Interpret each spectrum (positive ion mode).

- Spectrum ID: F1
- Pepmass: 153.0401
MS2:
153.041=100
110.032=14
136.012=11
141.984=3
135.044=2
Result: Ion formula probably C5H5N4O2+. Eluted at 0.6 min.

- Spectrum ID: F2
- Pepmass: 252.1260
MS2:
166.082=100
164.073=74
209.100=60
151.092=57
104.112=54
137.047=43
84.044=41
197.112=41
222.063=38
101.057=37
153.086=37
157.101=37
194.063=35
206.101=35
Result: Low-mass fragments fit 157.101 C12H13+. No formula scored well. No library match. Eluted at 0.7 min.

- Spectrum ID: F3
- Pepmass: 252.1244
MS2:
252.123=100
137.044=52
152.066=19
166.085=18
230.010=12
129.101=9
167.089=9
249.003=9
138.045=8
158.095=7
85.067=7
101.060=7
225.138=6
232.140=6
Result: Low-mass fragments fit 158.095 C11H12N+, 101.060 C5H9O2+. No formula scored well. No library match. Eluted at 0.7 min.

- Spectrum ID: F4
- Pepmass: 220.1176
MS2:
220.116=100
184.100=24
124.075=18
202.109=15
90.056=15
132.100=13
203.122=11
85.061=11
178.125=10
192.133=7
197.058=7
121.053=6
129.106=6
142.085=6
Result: The ion is C9H18NO5+. Eluted at 0.8 min.

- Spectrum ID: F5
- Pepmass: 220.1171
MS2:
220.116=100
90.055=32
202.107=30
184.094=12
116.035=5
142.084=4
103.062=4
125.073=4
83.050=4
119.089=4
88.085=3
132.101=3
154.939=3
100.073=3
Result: [M+H]+ of C9H17NO5, probably pantothenic acid, CC(C)(CO)C(O)C(=O)NCCC(=O)O. Likely class: Organooxygen compounds. This scan alone may not settle the call. Estimated probability 0.86. Eluted at 0.8 min.
Fragment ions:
  220.116: C9H18NO5+ (precursor)
  202.107: C9H16NO4+
  132.101: C6H14NO2+
  90.055: C3H8NO2+
  83.050: C5H7O+
Structure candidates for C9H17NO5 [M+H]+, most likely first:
  pantothenic acid, CC(C)(CO)C(O)C(=O)NCCC(=O)O (0.86)
  none of these (0.14)

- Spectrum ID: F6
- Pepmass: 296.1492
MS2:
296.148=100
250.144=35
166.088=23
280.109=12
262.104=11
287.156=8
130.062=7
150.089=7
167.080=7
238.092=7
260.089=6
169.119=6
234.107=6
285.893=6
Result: Ion formula probably C15H22NO5+. Eluted at 0.8 min.

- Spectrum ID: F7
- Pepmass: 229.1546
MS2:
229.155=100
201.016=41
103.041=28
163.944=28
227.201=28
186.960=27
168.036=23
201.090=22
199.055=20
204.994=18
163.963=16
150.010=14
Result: The ion is C11H21N2O3+. This scan alone may not settle the call. Some main peaks are unassigned, so the spectrum may be mixed. Eluted at 1.0 min.

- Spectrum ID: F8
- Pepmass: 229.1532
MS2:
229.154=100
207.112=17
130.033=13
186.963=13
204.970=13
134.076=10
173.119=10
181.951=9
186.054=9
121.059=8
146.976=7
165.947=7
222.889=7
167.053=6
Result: Ion formula probably C11H21N2O3+. This scan alone may not settle the call. Eluted at 1.1 min.

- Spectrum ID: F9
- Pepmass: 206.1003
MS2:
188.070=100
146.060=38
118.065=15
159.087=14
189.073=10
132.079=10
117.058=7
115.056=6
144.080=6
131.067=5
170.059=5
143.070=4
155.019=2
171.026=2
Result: Low-mass fragments fit 144.080 C10H10N+, 118.065 C8H8N+. No formula scored well. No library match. Eluted at 1.4 min.

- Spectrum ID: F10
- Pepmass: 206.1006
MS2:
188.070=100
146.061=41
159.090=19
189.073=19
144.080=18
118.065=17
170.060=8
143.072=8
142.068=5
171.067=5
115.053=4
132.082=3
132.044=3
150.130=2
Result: Low-mass fragments fit 144.080 C10H10N+, 118.065 C8H8N+. No formula scored well. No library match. Eluted at 1.4 min.

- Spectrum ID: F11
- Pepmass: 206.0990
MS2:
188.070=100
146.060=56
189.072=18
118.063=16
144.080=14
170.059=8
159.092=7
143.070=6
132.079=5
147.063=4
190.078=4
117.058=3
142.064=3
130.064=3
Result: Low-mass fragments fit 144.080 C10H10N+. No formula scored well. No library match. Eluted at 1.4 min.

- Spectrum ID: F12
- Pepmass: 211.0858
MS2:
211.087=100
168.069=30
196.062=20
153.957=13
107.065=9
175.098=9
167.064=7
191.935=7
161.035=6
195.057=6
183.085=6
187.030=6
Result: Tentatively Pyocyanin, C[n+]1c2ccccc2nc2c([O-])cccc21 (C13H10N2O, [M+H]+). Eluted at 1.6 min.

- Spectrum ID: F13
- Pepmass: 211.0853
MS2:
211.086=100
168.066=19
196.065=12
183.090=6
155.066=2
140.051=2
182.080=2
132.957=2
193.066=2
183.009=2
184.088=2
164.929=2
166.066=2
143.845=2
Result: The ion is C13H11N2O+. This scan alone may not settle the call. Eluted at 1.6 min.

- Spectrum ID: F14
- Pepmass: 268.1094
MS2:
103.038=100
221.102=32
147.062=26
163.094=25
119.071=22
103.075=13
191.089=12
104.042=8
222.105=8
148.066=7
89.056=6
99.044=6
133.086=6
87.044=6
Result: Low-mass fragments fit 103.075 C5H11O2+, 99.044 C5H7O2+, 87.044 C4H7O2+. No formula scored well. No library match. Eluted at 1.8 min.

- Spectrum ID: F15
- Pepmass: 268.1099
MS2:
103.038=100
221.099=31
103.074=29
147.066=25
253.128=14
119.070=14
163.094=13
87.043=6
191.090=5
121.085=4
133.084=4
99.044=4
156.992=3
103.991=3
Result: No formula scored well. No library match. Eluted at 1.8 min.

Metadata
Species: Homo sapiens
MS platform: maXis impact HD
Sample: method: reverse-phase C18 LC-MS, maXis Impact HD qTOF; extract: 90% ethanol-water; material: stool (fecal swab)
Study: American Gut Phase 1 - Metabolomics
Repository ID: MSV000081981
